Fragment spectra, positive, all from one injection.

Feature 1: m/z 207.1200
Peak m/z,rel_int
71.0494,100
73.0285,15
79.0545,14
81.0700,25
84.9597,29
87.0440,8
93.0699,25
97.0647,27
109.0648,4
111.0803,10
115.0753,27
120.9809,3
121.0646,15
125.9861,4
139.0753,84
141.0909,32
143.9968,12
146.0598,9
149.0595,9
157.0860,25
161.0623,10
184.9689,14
Low-mass fragments fit 93.0699 C7H9+, 81.0700 C6H9+, 79.0545 C6H7+. Eluted at 0.6 min.

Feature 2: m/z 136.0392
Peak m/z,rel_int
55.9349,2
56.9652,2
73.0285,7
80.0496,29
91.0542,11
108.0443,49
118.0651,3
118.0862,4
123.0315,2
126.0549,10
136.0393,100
[M+H-H2O]+ of C7H7NO3; best candidate, uncertain: 5-Aminosalicylic acid, Nc1ccc(O)c(C(=O)O)c1. (p = 0.63). Eluted at 0.7 min.
Assigned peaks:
- m/z 80.0496 C5H6N+ (loss of C2O2)
- m/z 108.0443 C6H6NO+ (loss of CO)
- m/z 136.0393 precursor
Chance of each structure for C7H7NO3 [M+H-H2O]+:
- 5-Aminosalicylic acid, Nc1ccc(O)c(C(=O)O)c1 (0.63)
- 3-Hydroxyanthranilic acid, Nc1c(O)cccc1C(=O)O (0.06)
- 3-aminosalicylic acid, Nc1cccc(C(=O)O)c1O (0.04)
- other (0.27)

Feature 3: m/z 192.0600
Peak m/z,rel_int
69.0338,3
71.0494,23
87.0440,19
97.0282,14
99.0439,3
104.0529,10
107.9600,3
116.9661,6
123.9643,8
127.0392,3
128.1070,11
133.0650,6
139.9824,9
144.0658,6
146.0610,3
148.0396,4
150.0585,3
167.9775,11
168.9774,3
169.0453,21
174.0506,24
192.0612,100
Mass differences fit H2O to 174.0506. Eluted at 1.1 min.

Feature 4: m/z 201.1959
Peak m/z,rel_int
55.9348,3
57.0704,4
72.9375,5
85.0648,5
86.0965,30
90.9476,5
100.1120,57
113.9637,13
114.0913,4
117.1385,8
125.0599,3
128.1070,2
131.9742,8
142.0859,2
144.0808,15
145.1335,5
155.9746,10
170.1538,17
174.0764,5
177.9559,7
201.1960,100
Ion C11H25N2O+, likely [M+H]+ of C11H24N2O; structure open. (p = 0.76). Eluted at 1.2 min.
Assigned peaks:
- m/z 57.0704 C4H9+
- m/z 85.0648 C5H9O+
- m/z 86.0965 C5H12N+
- m/z 100.1120 C6H14N+
- m/z 114.0913 C6H12NO+ (loss of C5H13N)
- m/z 117.1385 C6H17N2+ (loss of C5H8O)
- m/z 145.1335 C7H17N2O+ (loss of C4H8)
- m/z 170.1538 C10H20NO+ (loss of CH5N)
- m/z 201.1960 precursor
Chance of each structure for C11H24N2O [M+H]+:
- CCCCC(=O)NCCCCCNC (in silico) (0.07)
- 3-methyl-N-[5-(methylamino)pentyl]butanamide, CNCCCCCNC(=O)CC(C)C (0.04)
- other (0.89)

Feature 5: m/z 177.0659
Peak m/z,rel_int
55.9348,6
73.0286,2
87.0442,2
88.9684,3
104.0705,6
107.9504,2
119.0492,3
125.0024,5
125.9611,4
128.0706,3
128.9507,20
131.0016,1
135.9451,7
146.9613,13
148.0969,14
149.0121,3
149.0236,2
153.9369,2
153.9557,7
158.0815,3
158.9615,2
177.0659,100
Tentative composition C9H9N2O2+. This spectrum alone may not be enough to confirm it. Eluted at 1.5 min.

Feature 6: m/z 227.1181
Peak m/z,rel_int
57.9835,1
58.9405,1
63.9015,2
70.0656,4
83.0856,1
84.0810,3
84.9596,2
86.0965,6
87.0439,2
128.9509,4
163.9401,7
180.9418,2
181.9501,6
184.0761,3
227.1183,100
Low-mass fragments fit 86.0965 C5H12N+, 83.0856 C6H11+. Eluted at 1.6 min.

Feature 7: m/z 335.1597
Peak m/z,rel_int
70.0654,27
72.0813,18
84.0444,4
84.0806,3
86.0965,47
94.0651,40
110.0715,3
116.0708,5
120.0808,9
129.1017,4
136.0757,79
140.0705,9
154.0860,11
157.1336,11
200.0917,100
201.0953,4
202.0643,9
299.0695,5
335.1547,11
Ion C17H23N2O5+, likely [M+H]+ of C17H22N2O5; structure open. (p = 0.81). Eluted at 1.7 min.
Assigned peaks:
- m/z 70.0654 C4H8N+
- m/z 72.0813 C4H10N+
- m/z 84.0444 C4H6NO+
- m/z 86.0965 C5H12N+
- m/z 94.0651 C6H8N+
- m/z 116.0708 C5H10NO2+
- m/z 120.0808 C8H10N+
- m/z 129.1017 C6H13N2O+
- m/z 136.0757 C8H10NO+
- m/z 140.0705 C7H10NO2+
- m/z 154.0860 C8H12NO2+
- m/z 157.1336 C8H17N2O+
- m/z 200.0917 C9H14NO4+
- m/z 202.0643 C15H8N+
Chance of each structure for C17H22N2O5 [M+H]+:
- COc1ccc(N2CC(C(=O)NC(C(=O)O)C(C)C)CC2=O)cc1 (0.22)
- other (0.78)

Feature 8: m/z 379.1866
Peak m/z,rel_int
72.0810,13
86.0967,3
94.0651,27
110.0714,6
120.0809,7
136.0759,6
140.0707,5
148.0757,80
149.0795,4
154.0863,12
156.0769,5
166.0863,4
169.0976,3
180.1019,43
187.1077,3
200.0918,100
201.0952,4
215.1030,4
Low-mass fragments fit 156.0769 C6H10N3O2+, 154.0863 C8H12NO2+, 136.0759 C8H10NO+, 120.0809 C8H10N+, 110.0714 C5H8N3+, 94.0651 C6H8N+, 72.0810 C4H10N+. Eluted at 1.8 min.

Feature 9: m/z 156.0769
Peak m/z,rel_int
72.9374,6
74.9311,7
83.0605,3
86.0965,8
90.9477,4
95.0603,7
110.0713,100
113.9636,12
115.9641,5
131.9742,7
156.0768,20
[M+H]+ of C6H9N3O2; probably histidine, NC(Cc1c[nH]cn1)C(=O)O or a near isomer. (p = 0.80). Eluted at 1.8 min.
Assigned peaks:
- m/z 95.0603 C5H7N2+ (loss of CH3NO2)
- m/z 110.0713 C5H8N3+ (loss of CH2O2)
- m/z 156.0768 precursor
Chance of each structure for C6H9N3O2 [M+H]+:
- histidine, NC(Cc1c[nH]cn1)C(=O)O (0.44)
- other (0.56)

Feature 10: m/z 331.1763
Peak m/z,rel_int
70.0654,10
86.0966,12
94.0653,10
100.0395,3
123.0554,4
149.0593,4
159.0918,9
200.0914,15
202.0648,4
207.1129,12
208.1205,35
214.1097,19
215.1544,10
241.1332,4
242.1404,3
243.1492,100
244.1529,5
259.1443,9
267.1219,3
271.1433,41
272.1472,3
Low-mass fragments fit 159.0918 C10H11N2+, 94.0653 C6H8N+, 86.0966 C5H12N+, 70.0654 C4H8N+. Ranked ion formulas (unconfirmed): C17H23N4O3+ (score 0.47, explains 89%). Eluted at 2.1 min.

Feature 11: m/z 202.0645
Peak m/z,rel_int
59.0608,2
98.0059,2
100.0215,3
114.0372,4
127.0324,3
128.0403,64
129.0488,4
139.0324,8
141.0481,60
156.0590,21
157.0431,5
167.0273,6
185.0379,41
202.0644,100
[M+H]+ of C7H11N3O2S; best candidate, uncertain: Ovothiol A, Cn1cnc(S)c1CC(N)C(=O)O. (p = 0.54). Eluted at 2.1 min.
Assigned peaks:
- m/z 100.0215 C4H6NS+
- m/z 114.0372 C5H8NS+ (loss of C2H4N2O2)
- m/z 127.0324 C5H7N2S+ (loss of C2H5NO2)
- m/z 129.0488 C5H9N2S+ (loss of C2H3NO2)
- m/z 139.0324 C6H7N2S+ (loss of CH5NO2)
- m/z 141.0481 C6H9N2S+ (loss of CH3NO2)
- m/z 156.0590 C6H10N3S+ (loss of CH2O2)
- m/z 157.0431 C6H9N2OS+ (loss of CH3NO)
- m/z 167.0273 C7H7N2OS+ (loss of H2O + NH3)
- m/z 185.0379 C7H9N2O2S+ (loss of NH3)
- m/z 202.0644 precursor
Chance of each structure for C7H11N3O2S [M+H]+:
- Ovothiol A, Cn1cnc(S)c1CC(N)C(=O)O (0.54)
- Cn1cnc(CC(N)C(=O)O)c1S (0.09)
- Cn1c(CC(N)C(=O)O)c[nH]c1=S (0.05)
- other (0.32)

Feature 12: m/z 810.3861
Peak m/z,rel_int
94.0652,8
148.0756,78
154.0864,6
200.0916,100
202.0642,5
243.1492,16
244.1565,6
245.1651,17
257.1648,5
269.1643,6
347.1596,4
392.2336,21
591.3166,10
Low-mass fragments fit 154.0864 C8H12NO2+, 94.0652 C6H8N+. Eluted at 2.1 min.

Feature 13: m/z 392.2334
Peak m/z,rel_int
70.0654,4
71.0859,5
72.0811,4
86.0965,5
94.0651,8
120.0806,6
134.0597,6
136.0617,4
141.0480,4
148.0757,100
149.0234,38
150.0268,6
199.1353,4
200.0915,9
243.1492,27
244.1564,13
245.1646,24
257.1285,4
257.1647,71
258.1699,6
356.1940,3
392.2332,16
Low-mass fragments fit 120.0806 C8H10N+, 94.0651 C6H8N+. Eluted at 2.2 min.

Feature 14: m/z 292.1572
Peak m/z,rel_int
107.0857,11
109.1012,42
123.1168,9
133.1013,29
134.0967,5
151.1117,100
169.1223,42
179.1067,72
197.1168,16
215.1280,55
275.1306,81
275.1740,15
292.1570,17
Ion C13H26NO4S+, likely [M+NH4]+ of C13H22O4S; structure open. (p = 0.76). Eluted at 2.2 min.
Assigned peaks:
- m/z 107.0857 C8H11+
- m/z 109.1012 C8H13+
- m/z 123.1168 C9H15+
- m/z 133.1013 C10H13+
- m/z 151.1117 C10H15O+
- m/z 169.1223 C10H17O2+
- m/z 179.1067 C11H15O2+
- m/z 197.1168 C11H17O3+ (loss of C2H9NOS)
- m/z 215.1280 C11H19O4+ (loss of C2H7NS)
- m/z 275.1306 C13H23O4S+ (loss of NH3)
- m/z 292.1570 precursor

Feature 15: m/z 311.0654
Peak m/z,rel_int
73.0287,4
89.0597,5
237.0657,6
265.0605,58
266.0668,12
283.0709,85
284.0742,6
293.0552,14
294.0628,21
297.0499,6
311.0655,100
Ion C16H11N2O5+, likely [M+H]+ of C16H10N2O5; structure open. (p = 0.84). Eluted at 2.6 min.
Assigned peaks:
- m/z 237.0657 C14H9N2O2+ (loss of C2H2O3)
- m/z 265.0605 C15H9N2O3+ (loss of CH2O2)
- m/z 283.0709 C15H11N2O4+ (loss of CO)
- m/z 293.0552 C16H9N2O4+ (loss of H2O)
- m/z 294.0628 C16H10N2O4+•
- m/z 297.0499 C15H9N2O5+ (loss of CH2)
- m/z 311.0655 precursor

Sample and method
Source given for the study: environmental samples
Instrument: Q Exactive
Preparation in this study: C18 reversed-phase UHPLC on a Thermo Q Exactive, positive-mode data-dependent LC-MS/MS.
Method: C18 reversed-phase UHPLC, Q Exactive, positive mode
Study: EMP 500 Metabolomics
Keywords: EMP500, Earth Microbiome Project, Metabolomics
